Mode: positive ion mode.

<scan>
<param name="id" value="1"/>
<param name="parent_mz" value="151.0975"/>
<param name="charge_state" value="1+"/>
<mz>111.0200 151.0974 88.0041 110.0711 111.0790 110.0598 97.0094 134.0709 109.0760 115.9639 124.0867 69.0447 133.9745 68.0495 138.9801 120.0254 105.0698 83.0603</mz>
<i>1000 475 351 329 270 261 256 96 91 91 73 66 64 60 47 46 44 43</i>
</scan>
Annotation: Ion formula probably C7H11N4+. Much of the strong signal is not assigned to this ion. Observed at 10.1 min.

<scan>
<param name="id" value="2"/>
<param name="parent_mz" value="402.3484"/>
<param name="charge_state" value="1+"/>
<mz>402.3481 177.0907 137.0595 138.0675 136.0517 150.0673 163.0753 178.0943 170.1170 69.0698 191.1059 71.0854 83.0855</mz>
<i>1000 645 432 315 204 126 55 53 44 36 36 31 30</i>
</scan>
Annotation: Tentative formulas, best first: C23H49NO2P+ (score 0.12, explains 93%). Small ions: 170.1170 C9H16NO2+, 69.0698 C5H9+. Observed at 10.1 min.

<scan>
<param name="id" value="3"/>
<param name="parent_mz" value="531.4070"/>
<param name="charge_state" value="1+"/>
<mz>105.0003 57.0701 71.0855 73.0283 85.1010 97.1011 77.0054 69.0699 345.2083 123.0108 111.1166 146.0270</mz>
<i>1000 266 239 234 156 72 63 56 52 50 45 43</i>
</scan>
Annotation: [M+H]+ of C30H58O5S; probably CCCCCCCCCCCCOC(=O)CCSCCC(=O)OCCCCCCC(O)CCCCC or a near isomer. Likely class: Carboxylic acids and derivatives. Observed at 10.1 min.
Peak assignments: 57.0701 C4H9+; 69.0699 C5H9+; 71.0855 C5H11+; 73.0283 C3H5O2+; 77.0054 C2H5OS+; 85.1010 C6H13+; 97.1011 C7H13+; 105.0003 C3H5O2S+; 111.1166 C8H15+; 123.0108 C3H7O3S+; 345.2083 C18H33O4S+
Chance of each structure for C30H58O5S [M+H]+: Didodecyl 3,3'-sulphinylbispropionate, CCCCCCCCCCCCOC(=O)CC[S+]([O-])CCC(=O)OCCCCCCCCCCCC: 0.30; CCCCCCCCCCCCOC(=O)CCSCCC(=O)OCCCCCCC(O)CCCCC: 0.05; CCCCCCCCCCCCOC(=O)CCSCC(O)C(=O)OCCCCCCCCCCCC: 0.04; CC(C)CCCCCCCCCOC(=O)CC[S+]([O-])CCC(=O)OCCCCCCCCCC(C)C (in silico): 0.03; CCCCCCCCCCCCOC(=O)CCSCCC(=O)OCCCCCCCCCCCCO (in silico): 0.03; something else: 0.55

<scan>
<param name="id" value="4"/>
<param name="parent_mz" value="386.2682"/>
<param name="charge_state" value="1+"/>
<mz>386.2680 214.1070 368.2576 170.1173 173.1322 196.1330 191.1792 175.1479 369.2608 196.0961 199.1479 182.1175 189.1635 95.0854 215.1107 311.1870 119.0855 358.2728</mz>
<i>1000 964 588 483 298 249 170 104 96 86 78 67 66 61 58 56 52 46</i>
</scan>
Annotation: C24H36NO3+; most likely C24H35NO3 as [M+H]+. No structure assigned. Observed at 10.1 min.
Peak assignments: 95.0854 C7H11+; 119.0855 C9H11+; 170.1173 C9H16NO2+; 173.1322 C13H17+; 175.1479 C13H19+; 182.1175 C10H16NO2+; 189.1635 C14H21+; 191.1792 C14H23+; 196.0961 C10H14NO3+; 196.1330 C11H18NO2+; 199.1479 C15H19+; 358.2728 C23H36NO2+ loss of CO; 368.2576 C24H34NO2+ loss of H2O; 386.2680 C24H36NO3+ (precursor)

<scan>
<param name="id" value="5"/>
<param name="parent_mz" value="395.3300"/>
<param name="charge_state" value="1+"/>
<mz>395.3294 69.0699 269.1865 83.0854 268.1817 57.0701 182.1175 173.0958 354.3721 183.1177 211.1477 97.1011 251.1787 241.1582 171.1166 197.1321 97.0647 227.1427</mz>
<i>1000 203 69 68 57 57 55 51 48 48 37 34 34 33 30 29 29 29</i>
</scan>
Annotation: C28H43O+; most likely C28H42O as [M+H]+. No structure assigned. Observed at 10.1 min.
Peak assignments: 57.0701 C4H9+; 69.0699 C5H9+; 83.0854 C6H11+; 97.0647 C6H9O+; 97.1011 C7H13+; 171.1166 C13H15+; 173.0958 C12H13O+; 197.1321 C15H17+; 211.1477 C16H19+; 227.1427 C16H19O+; 241.1582 C17H21O+; 251.1787 C19H23+; 268.1817 C19H24O+•; 395.3294 C28H43O+ (precursor)
Chance of each structure for C28H42O [M+H]+: CC(C)C(C)CCC(C)C1CCC2=C3C=CC4=CC(=O)CCC4(C)C3CCC21C: 0.28; something else: 0.72

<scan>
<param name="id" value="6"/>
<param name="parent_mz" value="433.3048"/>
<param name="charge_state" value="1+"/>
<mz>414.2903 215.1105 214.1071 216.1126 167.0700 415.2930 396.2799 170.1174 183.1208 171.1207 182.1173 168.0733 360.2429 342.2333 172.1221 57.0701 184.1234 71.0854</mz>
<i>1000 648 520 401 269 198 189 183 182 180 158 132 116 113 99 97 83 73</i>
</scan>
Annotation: Ion formula probably C25H41N2O4+. Another ion of the same compound would help confirm this. Observed at 10.1 min.

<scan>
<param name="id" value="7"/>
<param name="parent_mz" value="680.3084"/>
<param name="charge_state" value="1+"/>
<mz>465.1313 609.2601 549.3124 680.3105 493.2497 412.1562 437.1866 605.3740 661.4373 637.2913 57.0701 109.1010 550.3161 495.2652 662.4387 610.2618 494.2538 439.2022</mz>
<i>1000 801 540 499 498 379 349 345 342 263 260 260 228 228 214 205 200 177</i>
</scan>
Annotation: Small ions: 109.1010 C8H13+, 57.0701 C4H9+. Observed at 10.1 min.

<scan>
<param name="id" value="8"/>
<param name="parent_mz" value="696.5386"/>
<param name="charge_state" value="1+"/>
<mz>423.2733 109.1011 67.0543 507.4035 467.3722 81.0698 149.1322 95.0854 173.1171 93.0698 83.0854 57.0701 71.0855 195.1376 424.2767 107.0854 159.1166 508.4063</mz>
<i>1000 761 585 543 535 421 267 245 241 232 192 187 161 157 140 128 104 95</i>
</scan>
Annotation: Ion formula probably C40H74NO8+. Observed at 10.2 min.
Peak assignments: 57.0701 C4H9+; 67.0543 C5H7+; 71.0855 C5H11+; 81.0698 C6H9+; 83.0854 C6H11+; 93.0698 C7H9+; 95.0854 C7H11+; 107.0854 C8H11+; 109.1011 C8H13+; 149.1322 C11H17+; 159.1166 C12H15+; 173.1171 C9H17O3+; 195.1376 C12H19O2+; 423.2733 C24H39O6+; 467.3722 C28H51O5+; 507.4035 C31H55O5+

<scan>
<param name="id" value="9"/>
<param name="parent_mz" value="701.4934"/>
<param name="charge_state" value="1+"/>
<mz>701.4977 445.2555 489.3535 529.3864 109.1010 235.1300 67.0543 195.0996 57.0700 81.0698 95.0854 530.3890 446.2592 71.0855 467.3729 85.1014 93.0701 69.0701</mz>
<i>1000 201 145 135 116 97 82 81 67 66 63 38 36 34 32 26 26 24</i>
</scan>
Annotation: Ion formula probably C40H70NaO8+. Observed at 10.2 min.
Peak assignments: 57.0700 C4H9+; 67.0543 C5H7+; 69.0701 C5H9+; 71.0855 C5H11+; 81.0698 C6H9+; 85.1014 C6H13+; 93.0701 C7H9+; 95.0854 C7H11+; 109.1010 C8H13+; 195.0996 C9H16NaO3+; 235.1300 C12H20NaO3+; 445.2555 C24H38NaO6+; 467.3729 C28H51O5+; 489.3535 C28H50NaO5+; 701.4977 C40H70NaO8+ (precursor)

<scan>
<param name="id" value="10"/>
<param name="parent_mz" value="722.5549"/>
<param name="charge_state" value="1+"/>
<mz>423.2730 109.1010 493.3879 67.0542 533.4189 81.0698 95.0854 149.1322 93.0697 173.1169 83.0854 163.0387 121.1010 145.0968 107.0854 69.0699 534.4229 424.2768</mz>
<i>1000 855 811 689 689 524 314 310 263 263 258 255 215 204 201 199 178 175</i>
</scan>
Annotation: Ion formula probably C42H76NO8+. Observed at 10.2 min.
Peak assignments: 67.0542 C5H7+; 69.0699 C5H9+; 81.0698 C6H9+; 83.0854 C6H11+; 93.0697 C7H9+; 95.0854 C7H11+; 107.0854 C8H11+; 109.1010 C8H13+; 121.1010 C9H13+; 149.1322 C11H17+; 163.0387 C9H7O3+; 173.1169 C9H17O3+; 423.2730 C24H39O6+; 493.3879 C30H53O5+; 533.4189 C33H57O5+

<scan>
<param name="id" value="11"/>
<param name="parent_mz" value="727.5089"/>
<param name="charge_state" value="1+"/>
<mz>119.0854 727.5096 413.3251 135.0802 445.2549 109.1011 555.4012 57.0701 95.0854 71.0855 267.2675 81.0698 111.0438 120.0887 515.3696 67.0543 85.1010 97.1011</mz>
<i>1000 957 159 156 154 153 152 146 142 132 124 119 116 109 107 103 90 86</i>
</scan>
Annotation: Ion formula probably C42H72NaO8+. Observed at 10.2 min.
Peak assignments: 57.0701 C4H9+; 67.0543 C5H7+; 71.0855 C5H11+; 81.0698 C6H9+; 85.1010 C6H13+; 95.0854 C7H11+; 97.1011 C7H13+; 109.1011 C8H13+; 111.0438 C6H7O2+; 119.0854 C9H11+; 135.0802 C9H11O+; 267.2675 C18H35O+; 413.3251 C24H45O5+; 445.2549 C24H38NaO6+; 515.3696 C30H52NaO5+; 555.4012 C33H56NaO5+; 727.5096 C42H72NaO8+ (precursor)

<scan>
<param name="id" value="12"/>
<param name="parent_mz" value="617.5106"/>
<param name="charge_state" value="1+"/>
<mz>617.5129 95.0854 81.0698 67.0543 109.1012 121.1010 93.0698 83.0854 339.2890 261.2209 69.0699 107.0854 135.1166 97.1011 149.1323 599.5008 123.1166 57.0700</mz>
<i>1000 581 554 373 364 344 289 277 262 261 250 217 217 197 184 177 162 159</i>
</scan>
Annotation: Ion formula probably C39H69O5+. Observed at 10.2 min.
Peak assignments: 57.0700 C4H9+; 67.0543 C5H7+; 69.0699 C5H9+; 81.0698 C6H9+; 83.0854 C6H11+; 93.0698 C7H9+; 95.0854 C7H11+; 97.1011 C7H13+; 107.0854 C8H11+; 109.1012 C8H13+; 121.1010 C9H13+; 123.1166 C9H15+; 135.1166 C10H15+; 149.1323 C11H17+; 261.2209 C18H29O+; 339.2890 C21H39O3+; 599.5008 C39H67O4+ loss of H2O; 617.5129 C39H69O5+ (precursor)

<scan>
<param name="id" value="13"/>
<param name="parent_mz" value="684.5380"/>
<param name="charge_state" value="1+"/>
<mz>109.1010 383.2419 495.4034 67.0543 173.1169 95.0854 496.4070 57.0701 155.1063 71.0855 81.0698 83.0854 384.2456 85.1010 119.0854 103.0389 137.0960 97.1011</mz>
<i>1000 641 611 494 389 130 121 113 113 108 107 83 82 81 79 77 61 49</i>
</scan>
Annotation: Ion formula probably C39H74NO8+. Observed at 10.2 min.
Peak assignments: 57.0701 C4H9+; 67.0543 C5H7+; 71.0855 C5H11+; 81.0698 C6H9+; 83.0854 C6H11+; 85.1010 C6H13+; 95.0854 C7H11+; 97.1011 C7H13+; 103.0389 C4H7O3+; 109.1010 C8H13+; 119.0854 C9H11+; 137.0960 C9H13O+; 155.1063 C9H15O2+; 173.1169 C9H17O3+; 383.2419 C21H35O6+; 495.4034 C30H55O5+

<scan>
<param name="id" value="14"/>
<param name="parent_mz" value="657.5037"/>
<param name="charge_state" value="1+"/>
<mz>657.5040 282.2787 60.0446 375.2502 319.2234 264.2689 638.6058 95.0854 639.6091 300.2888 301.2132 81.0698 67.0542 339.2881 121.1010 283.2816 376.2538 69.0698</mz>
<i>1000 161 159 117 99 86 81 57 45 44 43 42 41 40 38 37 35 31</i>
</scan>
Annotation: Ion formula probably C39H70NaO6+. Observed at 10.2 min.

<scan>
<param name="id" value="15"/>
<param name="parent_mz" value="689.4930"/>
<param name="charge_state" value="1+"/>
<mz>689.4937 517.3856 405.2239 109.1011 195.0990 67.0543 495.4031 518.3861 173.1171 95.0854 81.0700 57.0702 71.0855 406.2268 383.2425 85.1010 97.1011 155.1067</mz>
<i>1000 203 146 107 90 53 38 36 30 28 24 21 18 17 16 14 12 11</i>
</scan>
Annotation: Ion formula probably C39H70NaO8+. Observed at 10.3 min.
Peak assignments: 57.0702 C4H9+; 67.0543 C5H7+; 71.0855 C5H11+; 81.0700 C6H9+; 85.1010 C6H13+; 95.0854 C7H11+; 97.1011 C7H13+; 109.1011 C8H13+; 155.1067 C9H15O2+; 173.1171 C9H17O3+; 195.0990 C9H16NaO3+; 383.2425 C21H35O6+; 405.2239 C21H34NaO6+; 495.4031 C30H55O5+; 517.3856 C30H54NaO5+; 689.4937 C39H70NaO8+ (precursor)

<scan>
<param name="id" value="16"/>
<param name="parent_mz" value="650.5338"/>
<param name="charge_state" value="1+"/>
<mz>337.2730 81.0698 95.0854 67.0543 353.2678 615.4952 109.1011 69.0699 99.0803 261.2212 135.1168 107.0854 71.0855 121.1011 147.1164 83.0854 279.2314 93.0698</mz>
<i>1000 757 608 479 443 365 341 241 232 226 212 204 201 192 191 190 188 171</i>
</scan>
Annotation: Ion formula probably C39H72NO6+. Observed at 10.3 min.
Peak assignments: 67.0543 C5H7+; 69.0699 C5H9+; 71.0855 C5H11+; 81.0698 C6H9+; 83.0854 C6H11+; 93.0698 C7H9+; 95.0854 C7H11+; 99.0803 C6H11O+; 107.0854 C8H11+; 109.1011 C8H13+; 121.1011 C9H13+; 135.1168 C10H15+; 147.1164 C11H15+; 261.2212 C18H29O+; 279.2314 C18H31O2+; 337.2730 C21H37O3+; 353.2678 C21H37O4+; 615.4952 C39H67O5+ loss of H2O + NH3

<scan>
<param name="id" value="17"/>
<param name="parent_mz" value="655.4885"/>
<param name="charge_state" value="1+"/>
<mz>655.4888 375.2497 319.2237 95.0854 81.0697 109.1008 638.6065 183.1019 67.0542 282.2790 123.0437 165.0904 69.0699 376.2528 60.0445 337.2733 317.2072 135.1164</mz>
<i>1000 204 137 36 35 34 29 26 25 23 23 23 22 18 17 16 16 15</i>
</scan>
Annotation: Ion formula probably C39H68NaO6+. Observed at 10.3 min.
Peak assignments: 67.0542 C5H7+; 69.0699 C5H9+; 81.0697 C6H9+; 95.0854 C7H11+; 109.1008 C8H13+; 123.0437 C7H7O2+; 135.1164 C10H15+; 165.0904 C10H13O2+; 183.1019 C10H15O3+; 317.2072 C18H30NaO3+; 319.2237 C18H32NaO3+; 337.2733 C21H37O3+; 375.2497 C21H36NaO4+; 655.4888 C39H68NaO6+ (precursor)

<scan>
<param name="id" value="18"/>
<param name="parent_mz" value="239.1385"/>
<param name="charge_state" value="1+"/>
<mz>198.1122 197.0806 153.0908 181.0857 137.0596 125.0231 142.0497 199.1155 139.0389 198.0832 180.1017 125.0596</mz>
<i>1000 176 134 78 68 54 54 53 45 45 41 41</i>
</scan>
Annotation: Ion formula probably C12H19N2O3+. Observed at 10.3 min.
Peak assignments: 125.0231 C6H5O3+; 125.0596 C7H9O2+; 137.0596 C8H9O2+; 139.0389 C7H7O3+; 142.0497 C6H8NO3+ loss of C6H11N; 153.0908 C9H13O2+ loss of C3H6N2O; 180.1017 C10H14NO2+ loss of C2H5NO; 181.0857 C10H13O3+ loss of C2H6N2; 198.1122 C10H16NO3+ loss of C2H3N

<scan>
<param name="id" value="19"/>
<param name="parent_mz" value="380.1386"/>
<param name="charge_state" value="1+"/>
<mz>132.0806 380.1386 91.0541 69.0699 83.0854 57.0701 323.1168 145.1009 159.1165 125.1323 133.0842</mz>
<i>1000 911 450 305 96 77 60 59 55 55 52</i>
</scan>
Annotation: [M+H]+ of C24H17N3O2; probably Benzomalvin B, CN1C(=O)c2ccccc2-n2c(nc3ccccc3c2=O)C1=Cc1ccccc1 or a near isomer. Likely class: Pyrimidodiazepines. Observed at 10.3 min.
Peak assignments: 91.0541 C7H7+; 132.0806 C9H10N+; 323.1168 C22H15N2O+ loss of C2H3NO; 380.1386 C24H18N3O2+ (precursor)
Chance of each structure for C24H17N3O2 [M+H]+: Benzomalvin B, CN1C(=O)c2ccccc2-n2c(nc3ccccc3c2=O)C1=Cc1ccccc1: 0.30; something else: 0.70

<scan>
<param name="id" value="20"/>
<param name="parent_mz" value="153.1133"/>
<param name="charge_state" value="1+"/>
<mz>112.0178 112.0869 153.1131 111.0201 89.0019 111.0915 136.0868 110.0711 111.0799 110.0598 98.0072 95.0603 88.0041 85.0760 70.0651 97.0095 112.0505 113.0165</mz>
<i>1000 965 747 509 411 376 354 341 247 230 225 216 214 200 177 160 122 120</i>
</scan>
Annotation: The ion is C7H13N4+. Observed at 10.3 min.
Peak assignments: 70.0651 C4H8N+ loss of C3H5N3; 85.0760 C4H9N2+ loss of C3H4N2; 95.0603 C5H7N2+ loss of C2H6N2; 110.0711 C5H8N3+ loss of C2H5N; 111.0915 C6H11N2+ loss of CH2N2; 112.0869 C5H10N3+ loss of C2H3N; 136.0868 C7H10N3+ loss of NH3; 153.1131 C7H13N4+ (precursor)

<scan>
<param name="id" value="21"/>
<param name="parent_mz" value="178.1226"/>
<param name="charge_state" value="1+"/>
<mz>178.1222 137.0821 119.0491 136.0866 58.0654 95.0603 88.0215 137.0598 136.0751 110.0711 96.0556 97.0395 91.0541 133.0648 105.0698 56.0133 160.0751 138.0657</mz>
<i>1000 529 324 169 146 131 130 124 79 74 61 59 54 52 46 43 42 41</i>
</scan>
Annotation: The ion is C11H16NO+. Observed at 10.3 min.

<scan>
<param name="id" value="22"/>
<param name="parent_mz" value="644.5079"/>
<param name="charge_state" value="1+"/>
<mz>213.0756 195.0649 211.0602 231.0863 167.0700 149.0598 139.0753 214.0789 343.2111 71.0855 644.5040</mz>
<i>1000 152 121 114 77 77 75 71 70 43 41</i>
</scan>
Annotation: C36H70NO8+; most likely C36H66O8 as [M+NH4]+. No structure assigned. Observed at 10.3 min.
Peak assignments: 71.0855 C5H11+; 139.0753 C8H11O2+; 149.0598 C9H9O2+; 167.0700 C9H11O3+; 195.0649 C10H11O4+; 211.0602 C10H11O5+; 213.0756 C10H13O5+; 231.0863 C10H15O6+; 343.2111 C18H31O6+; 644.5040 C36H70NO8+ (precursor)

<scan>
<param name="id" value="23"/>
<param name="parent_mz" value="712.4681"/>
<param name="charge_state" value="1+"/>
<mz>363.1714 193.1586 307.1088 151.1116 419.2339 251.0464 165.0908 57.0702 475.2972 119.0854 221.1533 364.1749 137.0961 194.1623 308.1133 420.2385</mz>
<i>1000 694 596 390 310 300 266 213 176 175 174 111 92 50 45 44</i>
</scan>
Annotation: Tentative formulas, best first: C42H67NO6P+ (score 0.32, explains 97%). Small ions: 151.1116 C10H15O+, 137.0961 C9H13O+, 119.0854 C9H11+, 57.0702 C4H9+. Observed at 10.4 min.

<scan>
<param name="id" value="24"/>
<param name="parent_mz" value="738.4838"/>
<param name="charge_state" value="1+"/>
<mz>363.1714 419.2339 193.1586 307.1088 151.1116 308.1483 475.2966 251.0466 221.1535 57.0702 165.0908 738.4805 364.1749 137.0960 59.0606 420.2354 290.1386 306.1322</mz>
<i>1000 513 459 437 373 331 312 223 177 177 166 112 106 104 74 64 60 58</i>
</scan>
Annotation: Small ions: 151.1116 C10H15O+, 137.0960 C9H13O+, 59.0606 C2H7N2+, 57.0702 C4H9+. Observed at 10.4 min.

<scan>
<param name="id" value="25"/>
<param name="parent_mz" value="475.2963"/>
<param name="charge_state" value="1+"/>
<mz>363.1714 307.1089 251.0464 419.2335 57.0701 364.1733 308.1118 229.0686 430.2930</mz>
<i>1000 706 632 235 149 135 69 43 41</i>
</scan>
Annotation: C28H44O4P+; most likely C28H43O4P as [M+H]+. No structure assigned. Likely class: Organic phosphoric acids and derivatives. Observed at 10.4 min.
Peak assignments: 57.0701 C4H9+; 251.0464 C12H12O4P+; 307.1089 C16H20O4P+; 363.1714 C20H28O4P+; 419.2335 C24H36O4P+ loss of C4H8
Chance of each structure for C28H43O4P [M+H]+: bis(2,4-ditert-butylphenyl) hydrogen phosphate, CC(C)(C)c1ccc(OP(=O)(O)Oc2ccc(C(C)(C)C)cc2C(C)(C)C)c(C(C)(C)C)c1: 0.30; bis(2,6-ditert-butylphenyl) hydrogen phosphate, CC(C)(C)c1cccc(C(C)(C)C)c1OP(=O)(O)Oc1c(C(C)(C)C)cccc1C(C)(C)C: 0.07; CC(C)(C)CC(C)(C)c1ccc(OP(=O)(O)Oc2ccc(C(C)(C)CC(C)(C)C)cc2)cc1: 0.04; bis(3,5-ditert-butylphenyl) hydrogen phosphate, CC(C)(C)c1cc(OP(=O)(O)Oc2cc(C(C)(C)C)cc(C(C)(C)C)c2)cc(C(C)(C)C)c1: 0.03; something else: 0.56

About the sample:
Species: Alternaria
MS platform: Q Exactive
Study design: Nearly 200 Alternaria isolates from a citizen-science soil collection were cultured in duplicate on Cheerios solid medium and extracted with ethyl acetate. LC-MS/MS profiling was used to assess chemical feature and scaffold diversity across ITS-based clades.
Material: fungal culture extract
Extract: ethyl acetate
Time: 3 weeks
Method: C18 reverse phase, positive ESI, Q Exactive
Dataset: Chemical and Genetic Fungal Diversity
